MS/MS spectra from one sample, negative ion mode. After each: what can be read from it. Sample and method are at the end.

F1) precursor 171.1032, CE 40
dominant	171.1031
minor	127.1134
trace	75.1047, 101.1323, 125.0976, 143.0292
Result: Ion formula C9H15O3-; adduct and structure open. RT = 5.8 min

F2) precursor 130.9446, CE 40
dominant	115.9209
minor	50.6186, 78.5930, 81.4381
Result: Reads as inorganic or metal-containing ion. This scan alone may not settle the call. Confidence 0.78. RT = 5.5 min

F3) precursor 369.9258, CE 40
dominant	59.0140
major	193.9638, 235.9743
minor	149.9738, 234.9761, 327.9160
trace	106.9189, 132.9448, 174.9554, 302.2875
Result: Reads as inorganic or metal-containing ion. Confidence 0.80. RT = 5.8 min

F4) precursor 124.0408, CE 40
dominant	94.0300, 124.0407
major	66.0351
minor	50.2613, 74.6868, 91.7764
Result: Ion formula C6H6NO2-; adduct and structure open. Likely class: Organooxygen compounds. Confidence 1.00. RT = 5.7 min.
Assigned peaks: m/z 124.0407 C6H6NO2- (precursor); m/z 94.0300 C5H4NO- (CH2O lost); m/z 66.0351 C4H4N- (C2H2O2 lost)

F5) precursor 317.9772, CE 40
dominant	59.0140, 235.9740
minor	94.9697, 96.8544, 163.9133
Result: Reads as salt cluster ion (C6H11NO8PNaK-). This scan alone may not settle the call. Confidence 0.81. RT = 5.4 min

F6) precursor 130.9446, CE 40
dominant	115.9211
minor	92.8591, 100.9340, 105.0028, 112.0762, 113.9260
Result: Reads as inorganic or metal-containing ion. Confidence 0.80. RT = 5.9 min

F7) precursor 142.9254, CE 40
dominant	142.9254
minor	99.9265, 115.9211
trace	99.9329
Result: Best ion formula, uncertain: C3BrN2-. This scan alone may not settle the call. RT = 5.8 min

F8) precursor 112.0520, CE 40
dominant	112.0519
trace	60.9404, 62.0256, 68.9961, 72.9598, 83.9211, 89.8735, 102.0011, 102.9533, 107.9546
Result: Best ion formula, uncertain: C4H6N3O-. This scan alone may not settle the call. RT = 5.9 min

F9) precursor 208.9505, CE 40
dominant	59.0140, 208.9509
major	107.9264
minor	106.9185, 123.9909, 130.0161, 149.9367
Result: Reads as inorganic or metal-containing ion. Confidence 0.80. RT = 5.6 min

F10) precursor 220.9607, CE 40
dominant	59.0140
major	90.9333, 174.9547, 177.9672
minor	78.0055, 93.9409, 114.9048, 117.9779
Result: Reads as inorganic or metal-containing ion. Confidence 0.80. RT = 5.9 min

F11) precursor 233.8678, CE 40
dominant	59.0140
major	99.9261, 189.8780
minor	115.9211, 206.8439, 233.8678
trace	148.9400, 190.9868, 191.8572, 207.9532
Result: Reads as inorganic or metal-containing ion. Confidence 0.80. RT = 5.8 min

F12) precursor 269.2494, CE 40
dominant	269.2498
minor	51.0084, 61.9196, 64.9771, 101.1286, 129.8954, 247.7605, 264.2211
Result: Best ion formula, uncertain: C17H33O2-. RT = 5.8 min

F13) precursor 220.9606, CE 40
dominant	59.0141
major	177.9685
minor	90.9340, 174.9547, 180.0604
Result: Reads as inorganic or metal-containing ion. Confidence 0.80. RT = 5.5 min

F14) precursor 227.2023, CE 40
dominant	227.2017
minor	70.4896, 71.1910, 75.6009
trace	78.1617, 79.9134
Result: Best ion formula, uncertain: C14H27O2-. This scan alone may not settle the call. RT = 5.6 min

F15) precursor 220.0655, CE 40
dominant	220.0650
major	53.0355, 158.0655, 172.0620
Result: Best ion formula, uncertain: C8H14NO4S-. This scan alone may not settle the call. Confidence 0.75. RT = 5.9 min.
Assigned peaks: m/z 220.0650 C8H14NO4S- (precursor); m/z 172.0620 C7H10NO4- (CH4S lost); m/z 158.0655 C7H12NOS- (CH2O3 lost)

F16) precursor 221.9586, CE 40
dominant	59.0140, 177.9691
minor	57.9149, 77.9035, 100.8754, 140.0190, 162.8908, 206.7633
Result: Precursor loses CO2 to 177.9691. RT = 5.9 min

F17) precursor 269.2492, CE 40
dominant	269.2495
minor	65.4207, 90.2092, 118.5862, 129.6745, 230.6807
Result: Ion formula C17H33O2-; adduct and structure open. This scan alone may not settle the call. RT = 5.4 min

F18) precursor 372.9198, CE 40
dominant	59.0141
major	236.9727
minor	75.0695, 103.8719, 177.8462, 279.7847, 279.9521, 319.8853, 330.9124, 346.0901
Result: Reads as inorganic or metal-containing ion. Confidence 0.65. RT = 5.8 min

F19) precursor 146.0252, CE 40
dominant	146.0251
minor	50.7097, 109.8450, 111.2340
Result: Ion formula C8H4NO2-; adduct and structure open. This scan alone may not settle the call. RT = 5.7 min

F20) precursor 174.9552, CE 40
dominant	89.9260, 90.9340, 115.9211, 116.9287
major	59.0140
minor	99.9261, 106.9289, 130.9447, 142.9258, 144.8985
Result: Reads as inorganic or metal-containing ion. Confidence 0.80. RT = 5.6 min

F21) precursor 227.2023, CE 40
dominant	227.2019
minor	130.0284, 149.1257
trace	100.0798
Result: Ion formula C14H27O2-; adduct and structure open. RT = 5.8 min

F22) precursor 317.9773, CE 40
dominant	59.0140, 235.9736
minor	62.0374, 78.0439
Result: Reads as salt cluster ion (C6H11NO8PNaK-). This scan alone may not settle the call. Confidence 0.83. RT = 5.8 min

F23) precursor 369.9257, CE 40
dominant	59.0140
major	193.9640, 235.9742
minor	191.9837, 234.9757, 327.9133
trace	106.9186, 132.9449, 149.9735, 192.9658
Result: Reads as inorganic or metal-containing ion. Confidence 0.80. RT = 5.5 min

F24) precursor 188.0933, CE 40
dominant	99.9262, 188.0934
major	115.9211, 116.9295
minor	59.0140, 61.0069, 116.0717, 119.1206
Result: Ion formula C8H14NO4-; adduct and structure open. This scan alone may not settle the call. Some main peaks are unassigned, so the spectrum may be mixed. RT = 5.8 min

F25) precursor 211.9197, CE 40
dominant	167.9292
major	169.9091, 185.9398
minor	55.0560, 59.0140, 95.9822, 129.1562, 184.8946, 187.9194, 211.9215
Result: Reads as inorganic or metal-containing ion. Confidence 0.80. RT = 5.7 min

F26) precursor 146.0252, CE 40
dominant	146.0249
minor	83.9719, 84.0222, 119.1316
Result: Ion C8H4NO2-, likely [M-H]- of C8H5NO2; structure open. RT = 5.6 min

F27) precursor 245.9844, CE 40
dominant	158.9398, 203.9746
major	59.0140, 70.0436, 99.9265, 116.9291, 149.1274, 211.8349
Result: Reads as inorganic or metal-containing ion. Confidence 0.80. RT = 5.5 min

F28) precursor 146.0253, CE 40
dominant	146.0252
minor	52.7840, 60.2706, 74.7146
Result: Ion formula C8H4NO2-; adduct and structure open. This scan alone may not settle the call. RT = 5.9 min

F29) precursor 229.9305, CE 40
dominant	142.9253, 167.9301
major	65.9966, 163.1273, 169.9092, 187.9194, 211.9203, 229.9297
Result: Reads as inorganic or metal-containing ion. Confidence 0.80. RT = 5.9 min

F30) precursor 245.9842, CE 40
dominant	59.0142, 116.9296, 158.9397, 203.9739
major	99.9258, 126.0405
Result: Reads as inorganic or metal-containing ion. Confidence 0.80. RT = 5.8 min

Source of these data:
Species: Mus musculus
Acquired on: Thermo Q Exactive HF hybrid Orbitrap
Preparation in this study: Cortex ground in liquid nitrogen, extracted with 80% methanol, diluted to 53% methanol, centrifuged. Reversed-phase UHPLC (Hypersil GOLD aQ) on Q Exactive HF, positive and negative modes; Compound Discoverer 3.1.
Sample: material: anterior cingulate cortex; genotype: FMR1 knockout; sample source: Anterior Cingulate Cortex; treatment: KO; chromatography: Reversed phase; Thermo Hypersil GOLD aQ (100 x 2.1mm,1.9um)
Data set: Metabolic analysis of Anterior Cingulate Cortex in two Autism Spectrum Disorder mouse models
